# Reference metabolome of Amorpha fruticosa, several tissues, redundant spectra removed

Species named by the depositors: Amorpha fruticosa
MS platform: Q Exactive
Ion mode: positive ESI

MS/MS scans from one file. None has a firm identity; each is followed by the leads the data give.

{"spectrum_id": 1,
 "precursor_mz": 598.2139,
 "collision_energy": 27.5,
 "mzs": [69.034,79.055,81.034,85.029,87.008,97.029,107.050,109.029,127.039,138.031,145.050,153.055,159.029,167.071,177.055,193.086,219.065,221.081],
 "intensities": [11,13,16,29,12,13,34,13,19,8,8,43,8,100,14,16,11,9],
 "assignment": ["C4H5O+","C6H7+","C5H5O+","C4H5O2+","C3H3O3+","C5H5O2+","C7H7O+","C6H5O2+","C6H7O3+","","C6H9O4+","C8H9O3+","C6H7O5+","C9H11O3+","C10H9O3+","C11H13O3+","C12H11O4+","C12H13O4+"]}
-> Tentative composition C27H36NO14+. (p = 0.87)

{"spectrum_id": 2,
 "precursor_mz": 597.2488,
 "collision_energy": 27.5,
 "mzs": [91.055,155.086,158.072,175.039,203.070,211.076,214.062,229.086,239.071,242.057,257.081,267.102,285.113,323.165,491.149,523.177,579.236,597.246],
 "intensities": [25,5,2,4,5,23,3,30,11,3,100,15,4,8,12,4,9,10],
 "assignment": ["C7H7+","C12H11+","","C10H7O3+","C12H11O3+","C14H11O2+","","C14H13O3+","C15H11O3+","","C15H13O4+","C17H15O3+","","C21H23O3+","","","","C36H37O8+ precursor"]}
-> Tentative composition C36H37O8+. (p = 0.78)

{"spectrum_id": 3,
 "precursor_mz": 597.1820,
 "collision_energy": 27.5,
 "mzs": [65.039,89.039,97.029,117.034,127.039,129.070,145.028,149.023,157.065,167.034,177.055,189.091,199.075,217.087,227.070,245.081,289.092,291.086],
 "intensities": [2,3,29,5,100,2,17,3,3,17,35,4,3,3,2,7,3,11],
 "assignment": ["","","C5H5O2+","C8H5O+","C6H7O3+","","C9H5O2+","","","C8H7O4+","C10H9O3+","","","","","C14H13O4+","","C15H15O6+"]}
-> [M+H]+ of C27H32O15; a weak lead is COc1cc(C=CC(=O)OCC2(O)COC(OCC3OC(Oc4c(C)occc4=O)C(O)C(O)C3O)C2O)ccc1O or something close to it. (p = 0.52).
Candidates for C27H32O15 [M+H]+, with the chance of each: COc1cc(C=CC(=O)OCC2(O)COC(OCC3OC(Oc4c(C)occc4=O)C(O)C(O)C3O)C2O)ccc1O: 0.39 | something else: 0.61

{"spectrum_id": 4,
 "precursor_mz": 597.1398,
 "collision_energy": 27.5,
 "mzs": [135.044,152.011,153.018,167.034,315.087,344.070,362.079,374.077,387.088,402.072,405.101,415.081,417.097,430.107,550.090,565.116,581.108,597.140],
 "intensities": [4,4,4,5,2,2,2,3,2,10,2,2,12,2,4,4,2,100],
 "assignment": ["C8H7O2+","C7H4O4+•","C7H5O4+","C8H7O4+","C17H15O6+","","C21H14O6+•","","C23H15O6+","","","C24H15O7+ (C9H10O4 lost)","C24H17O7+ (C9H8O4 lost)","C25H18O7+•","C31H18O10+•","","C32H21O11+ (CH4 lost)","C33H25O11+ precursor"]}
-> Tentative composition C33H25O11+. (p = 0.57)

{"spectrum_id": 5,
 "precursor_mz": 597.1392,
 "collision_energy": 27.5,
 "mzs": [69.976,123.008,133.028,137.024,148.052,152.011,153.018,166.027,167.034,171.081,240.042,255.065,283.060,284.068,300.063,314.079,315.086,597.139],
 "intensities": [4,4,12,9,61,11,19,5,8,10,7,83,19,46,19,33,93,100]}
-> Formula candidates: C33H25O11+ (93% of fragment height). Top candidate: [M+H]+ of C33H24O11. If C33H25O11+: main product ions: 315.086 C17H15O6+, 283.060 C16H11O5+, 255.065 C15H11O4+, 171.081 C12H11O+, 167.034 C8H7O4+, 153.018 C7H5O4+, 137.024 C7H5O3+, 133.028 C8H5O2+. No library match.

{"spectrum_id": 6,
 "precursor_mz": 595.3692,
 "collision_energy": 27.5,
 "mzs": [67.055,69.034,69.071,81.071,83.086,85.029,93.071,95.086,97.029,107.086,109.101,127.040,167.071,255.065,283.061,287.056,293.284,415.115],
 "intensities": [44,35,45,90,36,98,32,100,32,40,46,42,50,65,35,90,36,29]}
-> Fragments with one fitting formula: 167.071 C9H11O3+, 127.040 C6H7O3+, 109.101 C8H13+, 95.086 C7H11+. No formula scored well. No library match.

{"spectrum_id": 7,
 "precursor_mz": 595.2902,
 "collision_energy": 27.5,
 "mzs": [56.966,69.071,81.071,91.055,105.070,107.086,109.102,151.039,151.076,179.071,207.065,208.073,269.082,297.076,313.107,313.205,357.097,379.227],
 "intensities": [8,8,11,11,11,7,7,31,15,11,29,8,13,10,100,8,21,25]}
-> Formula candidates: C34H43O9+ (77% of fragment height). If C34H43O9+: assigned ions: 379.227 C25H31O3+, 357.097 C19H17O7+, 313.107 C18H17O5+, 297.076 C17H13O5+, 269.082 C16H13O4+, 207.065 C11H11O4+, 179.071 C10H11O3+, 151.076 C9H11O2+, 151.039 C8H7O3+, 109.102 C8H13+, 107.086 C8H11+, 105.070 C8H9+, 91.055 C7H7+, 81.071 C6H9+, 69.071 C5H9+. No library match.

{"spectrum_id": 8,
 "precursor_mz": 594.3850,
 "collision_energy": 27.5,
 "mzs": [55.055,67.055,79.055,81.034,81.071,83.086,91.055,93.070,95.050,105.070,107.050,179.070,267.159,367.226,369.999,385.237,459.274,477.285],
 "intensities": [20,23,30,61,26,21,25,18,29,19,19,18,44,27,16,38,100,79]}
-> Fragments with one fitting formula: 107.050 C7H7O+, 105.070 C8H9+, 95.050 C6H7O+, 93.070 C7H9+, 91.055 C7H7+. Commonly read as 91.055 (benzyl or tropylium), though other structures fit. No formula scored well. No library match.

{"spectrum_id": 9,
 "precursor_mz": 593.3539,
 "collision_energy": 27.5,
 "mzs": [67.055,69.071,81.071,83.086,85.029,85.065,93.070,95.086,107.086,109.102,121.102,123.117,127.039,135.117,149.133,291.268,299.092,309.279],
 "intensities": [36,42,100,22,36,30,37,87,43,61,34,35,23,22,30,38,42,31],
 "assignment": ["C5H7+","C5H9+","C6H9+","C6H11+","C4H5O2+","C5H9O+","C7H9+","C7H11+","C8H11+","C8H13+","C9H13+","C9H15+","C6H7O3+","C10H15+","C11H17+","C20H35O+","C17H15O5+","C20H37O2+"]}
-> Ion C29H53O12+, likely [M+H]+ of C29H52O12; structure open. (p = 0.78)

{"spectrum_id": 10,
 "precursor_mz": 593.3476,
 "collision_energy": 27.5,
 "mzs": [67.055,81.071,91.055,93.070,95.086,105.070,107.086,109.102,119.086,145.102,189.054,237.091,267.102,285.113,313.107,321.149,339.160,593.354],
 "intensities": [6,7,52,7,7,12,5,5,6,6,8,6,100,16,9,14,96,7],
 "assignment": ["C5H7+","C6H9+","C7H7+","C7H9+","C7H11+","C8H9+","C8H11+","C8H13+","C9H11+","C11H13+","C11H9O3+","C16H13O2+","C17H15O3+","C17H17O4+","C18H17O5+","C21H21O3+","C21H23O4+","C36H49O7+ precursor"]}
-> Tentative composition C36H49O7+. (p = 0.77)

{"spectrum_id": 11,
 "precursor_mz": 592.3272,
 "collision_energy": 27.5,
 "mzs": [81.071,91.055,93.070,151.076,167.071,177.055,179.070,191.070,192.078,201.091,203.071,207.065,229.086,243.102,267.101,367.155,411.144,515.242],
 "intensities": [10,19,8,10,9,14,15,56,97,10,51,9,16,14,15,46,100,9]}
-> Formula candidates: C35H46NO7+ (88% of fragment height). If C35H46NO7+: assigned ions: 515.242 C32H35O6+, 411.144 C23H23O7+, 367.155 C22H23O5+, 267.101 C17H15O3+, 243.102 C15H15O3+, 229.086 C14H13O3+, 207.065 C11H11O4+, 203.071 C12H11O3+, 201.091 C13H13O2+, 191.070 C11H11O3+, 179.070 C10H11O3+, 177.055 C10H9O3+, 167.071 C9H11O3+, 151.076 C9H11O2+, 93.070 C7H9+, 91.055 C7H7+, 81.071 C6H9+. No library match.

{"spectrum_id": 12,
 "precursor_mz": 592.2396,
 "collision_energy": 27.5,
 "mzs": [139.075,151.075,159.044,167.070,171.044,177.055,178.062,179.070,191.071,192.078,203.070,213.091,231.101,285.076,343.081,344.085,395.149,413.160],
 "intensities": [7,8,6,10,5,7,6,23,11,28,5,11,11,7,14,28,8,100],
 "assignment": ["C8H11O2+","C9H11O2+","C10H7O2+","C9H11O3+","C11H7O2+","C10H9O3+","","C10H11O3+","C11H11O3+","C11H12O3+•","C12H11O3+","C14H13O2+","C14H15O3+","C16H13O5+","C18H15O7+","","C23H23O6+ (C6H15NO6 lost)","C23H25O7+ (C6H13NO5 lost)"]}
-> Ion C29H38NO12+, likely [M+NH4]+ of C29H34O12; structure open. (p = 0.82)

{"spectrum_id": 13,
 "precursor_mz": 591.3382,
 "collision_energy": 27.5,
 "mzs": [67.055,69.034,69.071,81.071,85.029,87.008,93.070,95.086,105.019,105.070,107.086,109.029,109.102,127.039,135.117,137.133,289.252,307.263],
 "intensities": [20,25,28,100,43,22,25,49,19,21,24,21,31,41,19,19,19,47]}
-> Fragments with one fitting formula: 137.133 C10H17+, 135.117 C10H15+, 127.039 C6H7O3+, 109.102 C8H13+, 109.029 C6H5O2+, 107.086 C8H11+, 105.070 C8H9+, 105.019 C3H5O4+, 95.086 C7H11+, 93.070 C7H9+. No formula scored well. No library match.

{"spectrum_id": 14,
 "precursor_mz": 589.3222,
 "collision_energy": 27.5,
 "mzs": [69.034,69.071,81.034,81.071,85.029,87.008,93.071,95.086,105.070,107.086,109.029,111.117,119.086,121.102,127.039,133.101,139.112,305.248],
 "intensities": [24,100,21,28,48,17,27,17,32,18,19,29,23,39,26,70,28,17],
 "assignment": ["C4H5O+","C5H9+","C5H5O+","C6H9+","C4H5O2+","C3H3O3+","C7H9+","C7H11+","C8H9+","C8H11+","C6H5O2+","C8H15+","C9H11+","C9H13+","C6H7O3+","C10H13+","C9H15O+","C20H33O2+"]}
-> Ion C29H49O12+, likely [M+H]+ of C29H48O12; structure open. (p = 0.78)

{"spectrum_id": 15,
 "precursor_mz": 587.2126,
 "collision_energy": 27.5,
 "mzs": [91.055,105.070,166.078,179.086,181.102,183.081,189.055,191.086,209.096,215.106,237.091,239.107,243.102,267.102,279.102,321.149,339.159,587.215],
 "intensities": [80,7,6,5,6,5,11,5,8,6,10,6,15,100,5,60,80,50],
 "assignment": ["C7H7+","C8H9+","","C14H11+","C14H13+","C13H11O+","C11H9O3+","C15H11+","C15H13O+","C14H15O2+","C16H13O2+","C16H15O2+","C15H15O3+","C17H15O3+","C18H15O3+","C21H21O3+","C21H23O4+","C30H35O12+ precursor"]}
-> Tentative composition C30H35O12+. (p = 0.86)

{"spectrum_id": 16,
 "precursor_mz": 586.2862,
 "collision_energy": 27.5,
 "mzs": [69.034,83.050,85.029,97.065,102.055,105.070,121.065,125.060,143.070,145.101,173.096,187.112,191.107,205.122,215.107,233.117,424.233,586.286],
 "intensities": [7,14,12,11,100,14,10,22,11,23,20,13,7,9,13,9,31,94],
 "assignment": ["C4H5O+","C5H7O+","C4H5O2+","C6H9O+","C4H8NO2+","C8H9+","C8H9O+","C7H9O2+","C7H11O3+","C11H13+","C12H13O+","C13H15O+","C12H15O2+","C13H17O2+","C14H15O2+","C14H17O3+","C22H34NO7+ (C6H10O5 lost)","C28H44NO12+ precursor"]}
-> Tentative composition C28H44NO12+. (p = 0.59)

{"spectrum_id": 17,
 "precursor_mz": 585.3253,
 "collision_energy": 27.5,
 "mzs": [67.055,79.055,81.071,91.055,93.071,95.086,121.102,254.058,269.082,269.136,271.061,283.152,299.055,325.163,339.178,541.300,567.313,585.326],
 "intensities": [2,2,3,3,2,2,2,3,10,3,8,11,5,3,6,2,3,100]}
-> No formula scored well. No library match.

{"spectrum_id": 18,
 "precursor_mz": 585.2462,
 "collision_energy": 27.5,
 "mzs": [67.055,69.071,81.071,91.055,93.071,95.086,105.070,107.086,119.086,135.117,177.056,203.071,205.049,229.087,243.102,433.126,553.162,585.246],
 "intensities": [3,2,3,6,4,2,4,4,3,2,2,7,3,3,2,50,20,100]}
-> Fragments with one fitting formula: 119.086 C9H11+, 105.070 C8H9+. No formula scored well. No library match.

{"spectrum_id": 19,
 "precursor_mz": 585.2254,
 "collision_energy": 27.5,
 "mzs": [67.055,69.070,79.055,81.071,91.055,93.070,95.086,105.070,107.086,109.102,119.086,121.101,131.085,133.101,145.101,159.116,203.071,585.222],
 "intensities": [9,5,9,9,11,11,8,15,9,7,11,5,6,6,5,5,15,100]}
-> Fragments with one fitting formula: 145.101 C11H13+, 133.101 C10H13+, 131.085 C10H11+, 121.101 C9H13+, 119.086 C9H11+, 109.102 C8H13+, 107.086 C8H11+, 105.070 C8H9+, 93.070 C7H9+, 69.070 C5H9+. No formula scored well. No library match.

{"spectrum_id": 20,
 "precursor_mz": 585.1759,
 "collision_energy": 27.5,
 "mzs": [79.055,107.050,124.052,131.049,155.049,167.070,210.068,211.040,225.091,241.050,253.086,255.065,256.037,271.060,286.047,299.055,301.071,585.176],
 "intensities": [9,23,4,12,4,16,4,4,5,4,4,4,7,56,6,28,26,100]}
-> Formula candidates: C33H29O10+ (92% of fragment height). Top candidate: [M+H]+ of C33H28O10. If C33H29O10+: main product ions: 301.071 C16H13O6+, 299.055 C16H11O6+, 271.060 C15H11O5+, 255.065 C15H11O4+, 253.086 C16H13O3+, 241.050 C14H9O4+, 225.091 C15H13O2+, 211.040 C13H7O3+, 167.070 C9H11O3+, 155.049 C11H7O+, 131.049 C9H7O+, 107.050 C7H7O+, 79.055 C6H7+. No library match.

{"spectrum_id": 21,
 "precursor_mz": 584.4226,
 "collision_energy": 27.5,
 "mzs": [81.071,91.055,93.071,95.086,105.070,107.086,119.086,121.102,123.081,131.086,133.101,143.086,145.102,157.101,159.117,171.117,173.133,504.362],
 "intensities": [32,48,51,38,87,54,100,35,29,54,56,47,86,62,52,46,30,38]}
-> Fragments with one fitting formula: 173.133 C13H17+, 171.117 C13H15+, 159.117 C12H15+, 157.101 C12H13+, 145.102 C11H13+, 143.086 C11H11+, 133.101 C10H13+, 131.086 C10H11+, 123.081 C8H11O+, 121.102 C9H13+, 119.086 C9H11+, 107.086 C8H11+, 105.070 C8H9+. No formula scored well. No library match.

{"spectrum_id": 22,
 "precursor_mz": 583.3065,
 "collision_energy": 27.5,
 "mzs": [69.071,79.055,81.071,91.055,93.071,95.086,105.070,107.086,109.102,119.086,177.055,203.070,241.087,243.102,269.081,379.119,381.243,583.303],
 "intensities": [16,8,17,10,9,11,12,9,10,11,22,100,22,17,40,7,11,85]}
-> Fragments with one fitting formula: 119.086 C9H11+, 109.102 C8H13+, 107.086 C8H11+, 105.070 C8H9+, 95.086 C7H11+, 91.055 C7H7+. Formula candidates: C37H43O6+ (75% of fragment height). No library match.

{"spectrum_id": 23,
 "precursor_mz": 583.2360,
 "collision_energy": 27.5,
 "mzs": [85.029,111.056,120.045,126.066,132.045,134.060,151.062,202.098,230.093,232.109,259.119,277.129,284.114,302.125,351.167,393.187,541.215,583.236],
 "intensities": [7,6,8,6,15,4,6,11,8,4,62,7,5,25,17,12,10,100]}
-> Fragments with one fitting formula: 151.062 C6H7N4O+, 126.066 C5H8N3O+, 111.056 C5H7N2O+. No formula scored well. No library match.

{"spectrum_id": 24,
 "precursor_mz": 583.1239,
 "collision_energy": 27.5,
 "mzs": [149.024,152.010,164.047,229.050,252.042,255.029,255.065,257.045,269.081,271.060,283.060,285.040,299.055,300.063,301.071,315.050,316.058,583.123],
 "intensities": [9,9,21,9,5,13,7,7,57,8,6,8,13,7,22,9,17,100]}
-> Formula candidates: C32H23O11+ (100% of fragment height). Top candidate: [M+H]+ of C32H22O11. If C32H23O11+: assigned ions: 315.050 C16H11O7+, 301.071 C16H13O6+, 299.055 C16H11O6+, 285.040 C15H9O6+, 283.060 C16H11O5+, 271.060 C15H11O5+, 269.081 C16H13O4+, 257.045 C14H9O5+, 255.065 C15H11O4+, 229.050 C13H9O4+, 149.024 C8H5O3+. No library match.

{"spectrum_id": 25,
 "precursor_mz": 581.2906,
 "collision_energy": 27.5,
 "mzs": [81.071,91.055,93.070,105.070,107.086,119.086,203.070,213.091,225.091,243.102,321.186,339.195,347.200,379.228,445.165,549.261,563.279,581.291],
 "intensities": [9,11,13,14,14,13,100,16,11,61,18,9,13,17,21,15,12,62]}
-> Formula candidates: C37H41O6+ (92% of fragment height). If C37H41O6+: assigned ions: 563.279 C37H39O5+, 445.165 C27H25O6+, 379.228 C25H31O3+, 347.200 C24H27O2+, 339.195 C22H27O3+, 321.186 C22H25O2+, 243.102 C15H15O3+, 225.091 C15H13O2+, 213.091 C14H13O2+, 203.070 C12H11O3+, 119.086 C9H11+, 107.086 C8H11+, 105.070 C8H9+, 93.070 C7H9+, 91.055 C7H7+, 81.071 C6H9+. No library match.
